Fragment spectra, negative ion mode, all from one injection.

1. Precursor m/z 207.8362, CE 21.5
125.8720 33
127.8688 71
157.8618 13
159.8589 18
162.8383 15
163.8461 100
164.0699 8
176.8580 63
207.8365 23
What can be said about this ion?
Reads as inorganic or metal-containing ion. (p = 0.80) The spectrum may be mixed. Observed at 34.8 min.

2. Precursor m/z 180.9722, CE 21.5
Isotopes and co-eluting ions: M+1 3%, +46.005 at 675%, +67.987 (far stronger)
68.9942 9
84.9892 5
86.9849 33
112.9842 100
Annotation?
Reads as inorganic or metal-containing ion. (p = 0.80). Observed at 34.8 min.

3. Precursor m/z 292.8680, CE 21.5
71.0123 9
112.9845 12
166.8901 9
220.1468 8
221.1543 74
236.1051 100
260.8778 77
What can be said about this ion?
Reads as inorganic or metal-containing ion. A better scan would help confirm this. (p = 0.78) The spectrum may be mixed. Observed at 34.9 min.

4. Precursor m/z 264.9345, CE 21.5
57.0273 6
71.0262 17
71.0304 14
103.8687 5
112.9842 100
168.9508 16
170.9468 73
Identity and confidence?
Reads as inorganic or metal-containing ion. (p = 0.80). Observed at 34.9 min.

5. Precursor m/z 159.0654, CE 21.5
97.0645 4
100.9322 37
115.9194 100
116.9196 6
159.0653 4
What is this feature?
Reads as inorganic or metal-containing ion. (p = 0.80) The spectrum may be mixed. Observed at 34.9 min.

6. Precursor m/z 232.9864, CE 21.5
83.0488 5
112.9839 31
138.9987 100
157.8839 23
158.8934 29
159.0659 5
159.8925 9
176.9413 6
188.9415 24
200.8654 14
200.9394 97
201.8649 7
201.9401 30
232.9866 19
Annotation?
Reads as inorganic or metal-containing ion. (p = 0.80) The spectrum may be mixed. Observed at 34.9 min.

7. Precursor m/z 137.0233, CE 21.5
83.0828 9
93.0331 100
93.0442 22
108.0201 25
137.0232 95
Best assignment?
Reads as inorganic or metal-containing ion. A better scan would help confirm this. (p = 0.78). Observed at 34.9 min.

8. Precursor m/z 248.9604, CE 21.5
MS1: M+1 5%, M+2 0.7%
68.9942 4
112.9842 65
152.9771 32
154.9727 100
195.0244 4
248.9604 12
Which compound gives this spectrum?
Reads as inorganic or metal-containing ion. (p = 0.80). Observed at 34.9 min.

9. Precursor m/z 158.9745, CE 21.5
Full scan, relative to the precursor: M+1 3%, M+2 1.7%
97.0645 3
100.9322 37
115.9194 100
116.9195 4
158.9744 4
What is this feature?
Reads as inorganic or metal-containing ion. (p = 0.80). Observed at 34.9 min.

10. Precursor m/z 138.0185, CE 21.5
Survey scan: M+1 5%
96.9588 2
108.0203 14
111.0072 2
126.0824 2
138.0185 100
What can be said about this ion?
Reads as inorganic or metal-containing ion. A better scan would help confirm this. (p = 0.78). Observed at 34.9 min.

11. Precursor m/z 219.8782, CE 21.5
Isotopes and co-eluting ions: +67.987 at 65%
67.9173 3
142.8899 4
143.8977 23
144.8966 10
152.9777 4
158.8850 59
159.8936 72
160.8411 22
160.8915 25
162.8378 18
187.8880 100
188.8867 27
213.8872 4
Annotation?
Reads as inorganic or metal-containing ion. (p = 0.80). Observed at 34.9 min.

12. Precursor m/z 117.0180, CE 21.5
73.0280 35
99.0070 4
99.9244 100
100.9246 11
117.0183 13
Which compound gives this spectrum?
Reads as inorganic or metal-containing ion. (p = 0.80) The spectrum may be mixed. Observed at 34.9 min.

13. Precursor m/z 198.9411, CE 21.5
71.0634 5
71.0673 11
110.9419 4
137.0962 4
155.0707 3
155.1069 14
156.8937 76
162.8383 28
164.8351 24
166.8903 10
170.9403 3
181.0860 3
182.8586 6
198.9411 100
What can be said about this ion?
Reads as inorganic or metal-containing ion. (p = 0.80) The spectrum may be mixed. Observed at 34.9 min.

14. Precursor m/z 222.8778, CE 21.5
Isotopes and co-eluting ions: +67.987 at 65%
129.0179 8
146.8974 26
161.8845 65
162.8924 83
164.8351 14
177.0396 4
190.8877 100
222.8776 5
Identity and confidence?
Reads as inorganic or metal-containing ion. (p = 0.80). Observed at 34.9 min.

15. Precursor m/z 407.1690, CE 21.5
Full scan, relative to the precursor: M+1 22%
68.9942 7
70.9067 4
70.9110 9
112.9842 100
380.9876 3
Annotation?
The ion is C19H26F3O6-. Another ion of the same compound would help confirm this. Observed at 34.9 min.

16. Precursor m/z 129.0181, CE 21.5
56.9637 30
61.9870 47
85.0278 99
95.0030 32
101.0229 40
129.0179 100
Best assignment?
Reads as inorganic or metal-containing ion. A better scan would help confirm this. (p = 0.78) The spectrum may be mixed. Observed at 34.9 min.

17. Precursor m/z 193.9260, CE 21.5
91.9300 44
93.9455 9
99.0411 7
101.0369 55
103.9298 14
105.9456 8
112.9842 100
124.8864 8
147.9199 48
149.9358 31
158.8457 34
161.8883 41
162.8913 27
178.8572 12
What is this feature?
Reads as inorganic or metal-containing ion. (p = 0.80) The spectrum may be mixed. Observed at 34.9 min.

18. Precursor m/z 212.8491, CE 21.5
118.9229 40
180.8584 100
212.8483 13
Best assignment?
Reads as inorganic or metal-containing ion. (p = 0.80) The spectrum may be mixed. Observed at 34.9 min.

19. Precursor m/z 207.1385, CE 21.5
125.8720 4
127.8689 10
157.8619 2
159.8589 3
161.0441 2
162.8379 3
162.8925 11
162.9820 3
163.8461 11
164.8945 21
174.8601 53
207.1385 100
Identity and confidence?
The ion is C13H19O2-. May be an in-source fragment. The spectrum may be mixed. Observed at 34.9 min.

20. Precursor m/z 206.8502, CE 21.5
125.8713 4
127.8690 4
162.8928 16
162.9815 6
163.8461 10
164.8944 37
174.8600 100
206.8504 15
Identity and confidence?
Reads as inorganic or metal-containing ion. (p = 0.80) The spectrum may be mixed. Observed at 34.9 min.

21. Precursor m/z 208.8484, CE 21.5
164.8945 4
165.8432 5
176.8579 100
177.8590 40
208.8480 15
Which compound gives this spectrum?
Reads as inorganic or metal-containing ion. (p = 0.80). Observed at 34.9 min.

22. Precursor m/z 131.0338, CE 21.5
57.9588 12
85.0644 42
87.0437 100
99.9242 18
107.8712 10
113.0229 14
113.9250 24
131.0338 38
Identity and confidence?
Losses from the precursor: CO2 to 87.0437. The spectrum may be mixed. Observed at 34.9 min.

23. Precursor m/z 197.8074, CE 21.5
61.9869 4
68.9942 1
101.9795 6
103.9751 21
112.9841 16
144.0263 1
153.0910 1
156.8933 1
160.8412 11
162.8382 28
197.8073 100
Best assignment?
Reads as inorganic or metal-containing ion. (p = 0.80). Observed at 35.0 min.

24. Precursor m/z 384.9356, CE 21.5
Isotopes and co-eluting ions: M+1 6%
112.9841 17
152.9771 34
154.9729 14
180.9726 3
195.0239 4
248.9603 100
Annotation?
Reads as inorganic or metal-containing ion. (p = 0.80). Observed at 35.0 min.

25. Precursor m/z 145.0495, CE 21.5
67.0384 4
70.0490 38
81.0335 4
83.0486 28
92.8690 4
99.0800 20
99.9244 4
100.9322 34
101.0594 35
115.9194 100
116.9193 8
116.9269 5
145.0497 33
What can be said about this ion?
Reads as inorganic or metal-containing ion. A better scan would help confirm this. (p = 0.78) The spectrum may be mixed. Observed at 35.0 min.

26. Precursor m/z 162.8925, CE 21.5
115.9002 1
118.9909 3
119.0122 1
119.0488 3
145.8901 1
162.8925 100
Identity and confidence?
Reads as inorganic or metal-containing ion. A better scan would help confirm this. (p = 0.78). Observed at 35.0 min.

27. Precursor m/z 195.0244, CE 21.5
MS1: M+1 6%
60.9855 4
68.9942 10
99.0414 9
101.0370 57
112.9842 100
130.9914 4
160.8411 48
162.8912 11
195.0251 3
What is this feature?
Reads as inorganic or metal-containing ion. (p = 0.80). Observed at 35.0 min.

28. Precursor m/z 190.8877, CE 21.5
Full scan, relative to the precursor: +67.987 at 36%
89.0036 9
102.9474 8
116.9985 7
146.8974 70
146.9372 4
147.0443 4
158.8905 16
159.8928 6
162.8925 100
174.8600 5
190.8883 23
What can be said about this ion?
Reads as inorganic or metal-containing ion. (p = 0.80). Observed at 35.0 min.

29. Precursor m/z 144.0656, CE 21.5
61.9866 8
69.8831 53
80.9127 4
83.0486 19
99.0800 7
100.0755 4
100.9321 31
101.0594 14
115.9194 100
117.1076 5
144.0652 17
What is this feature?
Reads as inorganic or metal-containing ion. (p = 0.80). Observed at 35.0 min.

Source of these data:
Organism or sample type: Solanum lycopersicum
MS platform: Thermo Q Exactive Plus Orbitrap
Extract: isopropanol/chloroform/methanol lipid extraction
Material: roots
Treatment: hypoxia (48 h waterlogging)
Strain: Moneymaker
Method: C30 reversed phase, negative mode
Study: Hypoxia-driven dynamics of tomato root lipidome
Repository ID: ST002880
